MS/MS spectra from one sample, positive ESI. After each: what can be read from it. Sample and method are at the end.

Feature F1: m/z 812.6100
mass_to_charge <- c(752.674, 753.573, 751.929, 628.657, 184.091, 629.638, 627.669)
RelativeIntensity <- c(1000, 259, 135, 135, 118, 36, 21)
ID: The ion is C46H87NO8P+. A better scan would help confirm this. Much of the strong signal is not assigned to this ion. RT = 1322 s

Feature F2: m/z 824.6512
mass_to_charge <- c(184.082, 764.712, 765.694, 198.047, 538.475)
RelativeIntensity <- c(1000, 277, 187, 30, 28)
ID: The ion is C48H91NO7P+. A better scan would help confirm this. RT = 1386 s

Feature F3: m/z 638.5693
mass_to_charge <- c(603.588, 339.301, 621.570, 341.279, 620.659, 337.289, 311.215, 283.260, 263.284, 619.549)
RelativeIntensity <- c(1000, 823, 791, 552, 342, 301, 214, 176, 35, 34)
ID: Best ion formula, uncertain: C39H76NO5+. Much of the strong signal is not assigned to this ion. RT = 1414 s

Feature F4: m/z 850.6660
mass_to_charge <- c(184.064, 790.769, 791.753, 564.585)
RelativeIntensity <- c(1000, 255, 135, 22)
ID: Likely the lipid PC 42:3 (C50H94NO8P, [M+H-H2O]+). RT = 1387 s

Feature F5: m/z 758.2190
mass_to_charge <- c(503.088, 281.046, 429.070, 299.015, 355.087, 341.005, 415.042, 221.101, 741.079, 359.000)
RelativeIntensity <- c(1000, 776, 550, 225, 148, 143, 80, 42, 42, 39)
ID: Likely siloxane background ion. RT = 1366 s

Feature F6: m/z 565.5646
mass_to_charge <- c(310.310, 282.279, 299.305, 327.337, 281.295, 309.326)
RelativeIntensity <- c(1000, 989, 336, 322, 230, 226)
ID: [M+H]+ of C36H72N2O2; probably N-[2-(hexadecanoylamino)ethyl]octadecanamide, CCCCCCCCCCCCCCCCCC(=O)NCCNC(=O)CCCCCCCCCCCCCCC or a near isomer. Likely class: Fatty Acyls. RT = 1373 s.
Candidates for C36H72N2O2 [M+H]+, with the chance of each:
- N-[2-(hexadecanoylamino)ethyl]octadecanamide, CCCCCCCCCCCCCCCCCC(=O)NCCNC(=O)CCCCCCCCCCCCCCC 73%
- other 27%
Fragment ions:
- 281.295 C18H37N2+
- 282.279 C18H36NO+
- 299.305 C18H39N2O+
- 309.326 C20H41N2+
- 310.310 C20H40NO+
- 327.337 C20H43N2O+

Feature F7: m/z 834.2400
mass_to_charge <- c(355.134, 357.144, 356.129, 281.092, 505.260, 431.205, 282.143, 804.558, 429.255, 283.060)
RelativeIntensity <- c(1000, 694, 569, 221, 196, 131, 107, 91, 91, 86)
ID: Likely siloxane background ion. A better scan would help confirm this. RT = 1416 s

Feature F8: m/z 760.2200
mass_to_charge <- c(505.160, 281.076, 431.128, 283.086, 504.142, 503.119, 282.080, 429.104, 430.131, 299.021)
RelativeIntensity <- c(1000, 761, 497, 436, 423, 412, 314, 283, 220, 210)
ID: Likely siloxane background ion. A better scan would help confirm this. RT = 1368 s

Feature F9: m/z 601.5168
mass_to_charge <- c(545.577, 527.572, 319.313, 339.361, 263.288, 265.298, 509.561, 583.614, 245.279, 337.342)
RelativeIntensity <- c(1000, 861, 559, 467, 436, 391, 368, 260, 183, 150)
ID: Best ion formula, uncertain: C39H69O4+. RT = 1351 s

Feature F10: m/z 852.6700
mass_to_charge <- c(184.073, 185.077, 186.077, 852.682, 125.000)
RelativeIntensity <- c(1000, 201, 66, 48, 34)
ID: Likely the lipid PC O-42:5 (C50H92NO7P, [M+H]+). What was isolated is the M+2 isotope of that ion. RT = 1377 s

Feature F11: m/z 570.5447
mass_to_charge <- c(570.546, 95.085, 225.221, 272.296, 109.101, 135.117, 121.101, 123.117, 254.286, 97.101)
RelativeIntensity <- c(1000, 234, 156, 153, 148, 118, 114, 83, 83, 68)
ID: Best ion formula, uncertain: C35H72NO4+. A better scan would help confirm this. RT = 1364 s.
Fragment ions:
- 95.085 C7H11+
- 97.101 C7H13+
- 109.101 C8H13+
- 121.101 C9H13+
- 123.117 C9H15+
- 135.117 C10H15+
- 225.221 C15H29O+
- 570.546 C35H72NO4+ (precursor)

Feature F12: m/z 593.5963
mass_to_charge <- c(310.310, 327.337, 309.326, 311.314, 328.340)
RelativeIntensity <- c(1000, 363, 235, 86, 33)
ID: [M+H]+ of C38H76N2O2; probably CCCCCCCCCCCCCCCCCC(=O)NCCNC(=O)CCCCCCCCCCCCCCCCC or a near isomer. Likely class: Fatty Acyls. RT = 1437 s.
Candidates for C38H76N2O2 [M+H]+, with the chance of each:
- CCCCCCCCCCCCCCCCCC(=O)NCCNC(=O)CCCCCCCCCCCCCCCCC 75%
- other 25%
Fragment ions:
- 309.326 C20H41N2+
- 310.310 C20H40NO+
- 327.337 C20H43N2O+

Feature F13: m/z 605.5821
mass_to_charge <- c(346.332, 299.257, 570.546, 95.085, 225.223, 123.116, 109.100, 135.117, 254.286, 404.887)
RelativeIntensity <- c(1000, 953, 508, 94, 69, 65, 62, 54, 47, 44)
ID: Losses from the precursor: H2O + NH3 to 570.546. Fragments with one fitting formula: 135.117 C10H15+, 123.116 C9H15+, 109.100 C8H13+, 95.085 C7H11+. No confident formula. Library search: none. RT = 1363 s

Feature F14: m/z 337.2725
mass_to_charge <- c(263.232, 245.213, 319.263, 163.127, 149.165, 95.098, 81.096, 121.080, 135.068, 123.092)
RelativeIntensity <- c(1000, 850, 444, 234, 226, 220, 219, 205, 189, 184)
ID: Best ion formula, uncertain: C21H37O3+. RT = 1353 s

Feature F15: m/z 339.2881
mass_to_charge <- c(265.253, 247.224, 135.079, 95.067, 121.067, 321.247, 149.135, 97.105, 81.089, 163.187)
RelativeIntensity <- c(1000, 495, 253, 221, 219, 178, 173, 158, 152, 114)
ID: C21H39O3+; most likely C21H38O3 as [M+H]+. No structure assigned. RT = 1411 s

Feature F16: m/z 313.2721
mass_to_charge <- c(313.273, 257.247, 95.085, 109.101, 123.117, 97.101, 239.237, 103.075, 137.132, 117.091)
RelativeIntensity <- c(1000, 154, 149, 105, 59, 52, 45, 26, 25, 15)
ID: Likely the lipid MG 16:0 (C19H38O4, [M+H-H2O]+). RT = 1403 s.
Fragment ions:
- 95.085 C7H11+
- 97.101 C7H13+
- 103.075 C5H11O2+
- 109.101 C8H13+
- 117.091 C6H13O2+
- 123.117 C9H15+
- 137.132 C10H17+
- 239.237 C16H31O+
- 257.247 C16H33O2+
- 313.273 C19H37O3+ (precursor)

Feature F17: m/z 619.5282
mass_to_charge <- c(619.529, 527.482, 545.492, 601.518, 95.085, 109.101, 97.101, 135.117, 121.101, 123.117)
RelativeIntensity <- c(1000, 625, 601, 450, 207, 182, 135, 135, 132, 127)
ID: C39H71O5+; most likely C39H70O5 as [M+H]+. No structure assigned. RT = 1354 s.
Fragment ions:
- 95.085 C7H11+
- 97.101 C7H13+
- 109.101 C8H13+
- 121.101 C9H13+
- 123.117 C9H15+
- 135.117 C10H15+
- 527.482 C36H63O2+
- 545.492 C36H65O3+
- 601.518 C39H69O4+
- 619.529 C39H71O5+ (precursor)

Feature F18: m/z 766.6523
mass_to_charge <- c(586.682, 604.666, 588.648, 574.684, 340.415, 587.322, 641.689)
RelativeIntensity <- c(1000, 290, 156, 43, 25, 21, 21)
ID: The ion is C46H88NO7+. A better scan would help confirm this. Much of the strong signal is not assigned to this ion. RT = 1414 s

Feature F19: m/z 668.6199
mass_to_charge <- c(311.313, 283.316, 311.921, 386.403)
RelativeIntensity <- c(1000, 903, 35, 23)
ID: Best ion formula, uncertain: C41H82NO5+. A better scan would help confirm this. Much of the strong signal is not assigned to this ion. RT = 1424 s

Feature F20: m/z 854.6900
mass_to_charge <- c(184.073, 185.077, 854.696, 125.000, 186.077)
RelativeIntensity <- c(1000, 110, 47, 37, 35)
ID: A weak lead: PC O-42:4, C50H94NO7P, [M+H]+. What was isolated is the M+2 isotope of that ion. RT = 1440 s

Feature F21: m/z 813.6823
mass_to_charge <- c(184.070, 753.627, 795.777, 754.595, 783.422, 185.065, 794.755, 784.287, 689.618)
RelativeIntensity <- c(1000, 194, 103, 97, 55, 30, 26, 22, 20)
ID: The ion is C47H94N2O6P+. RT = 1372 s

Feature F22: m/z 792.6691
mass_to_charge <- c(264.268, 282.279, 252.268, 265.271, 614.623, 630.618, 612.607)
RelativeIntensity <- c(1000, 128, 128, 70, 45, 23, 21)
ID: Likely the lipid HexCer 42:2;O2 (C48H91NO8, [M+H-H2O]+). RT = 1411 s.
Fragment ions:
- 252.268 C17H34N+
- 264.268 C18H34N+
- 282.279 C18H36NO+
- 614.623 C42H80NO+

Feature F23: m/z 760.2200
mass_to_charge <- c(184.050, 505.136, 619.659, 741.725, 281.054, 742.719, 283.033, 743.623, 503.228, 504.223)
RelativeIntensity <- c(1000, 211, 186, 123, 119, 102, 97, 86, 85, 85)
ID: Likely siloxane background ion. A better scan would help confirm this. RT = 1379 s

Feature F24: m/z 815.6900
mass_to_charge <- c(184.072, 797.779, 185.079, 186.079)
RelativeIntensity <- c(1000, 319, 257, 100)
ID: A weak lead: SM 42:2;O2, C47H93N2O6P, [M+H]+. What was isolated is the M+2 isotope of that ion. RT = 1406 s

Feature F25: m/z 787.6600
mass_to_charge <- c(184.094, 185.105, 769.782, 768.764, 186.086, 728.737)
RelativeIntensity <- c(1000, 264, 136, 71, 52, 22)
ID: Best ion formula, uncertain: C45H90N2O6P+. What was isolated is the M+2 isotope of that ion. RT = 1323 s

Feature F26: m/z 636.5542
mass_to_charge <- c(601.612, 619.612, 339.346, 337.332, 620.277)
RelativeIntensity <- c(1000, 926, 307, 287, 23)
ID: Best ion formula, uncertain: C39H74NO5+. A better scan would help confirm this. Much of the strong signal is not assigned to this ion. RT = 1350 s

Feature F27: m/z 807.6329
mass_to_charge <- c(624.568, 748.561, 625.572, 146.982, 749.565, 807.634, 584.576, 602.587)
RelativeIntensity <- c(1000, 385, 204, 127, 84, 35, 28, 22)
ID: A weak lead: SM 40:2;O2, C45H89N2O6P, [M+Na]+. RT = 1336 s.
Fragment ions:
- 146.982 C2H5NaO4P+
- 748.561 C42H80NNaO6P+
- 807.634 C45H89N2NaO6P+ (precursor)

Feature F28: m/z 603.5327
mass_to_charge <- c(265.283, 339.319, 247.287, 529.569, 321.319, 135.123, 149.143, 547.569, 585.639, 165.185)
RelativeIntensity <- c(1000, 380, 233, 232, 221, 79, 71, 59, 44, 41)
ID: Best ion formula, uncertain: C39H71O4+. RT = 1405 s

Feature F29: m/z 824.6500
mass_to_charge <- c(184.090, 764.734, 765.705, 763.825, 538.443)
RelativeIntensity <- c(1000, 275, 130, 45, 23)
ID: Best ion formula, uncertain: C48H91NO7P+. A better scan would help confirm this. RT = 1379 s

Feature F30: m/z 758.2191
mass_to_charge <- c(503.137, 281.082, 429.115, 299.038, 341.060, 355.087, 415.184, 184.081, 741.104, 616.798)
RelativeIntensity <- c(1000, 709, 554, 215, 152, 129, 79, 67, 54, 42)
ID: Likely siloxane background ion. A better scan would help confirm this. RT = 1376 s

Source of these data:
MS platform: LTQ Velos ETD
Study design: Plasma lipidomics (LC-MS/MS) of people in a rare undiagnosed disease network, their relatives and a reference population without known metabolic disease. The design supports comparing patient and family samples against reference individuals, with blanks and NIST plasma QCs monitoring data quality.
Method: LC-MS/MS lipidomics positive mode
Run type: pooled QC
Title: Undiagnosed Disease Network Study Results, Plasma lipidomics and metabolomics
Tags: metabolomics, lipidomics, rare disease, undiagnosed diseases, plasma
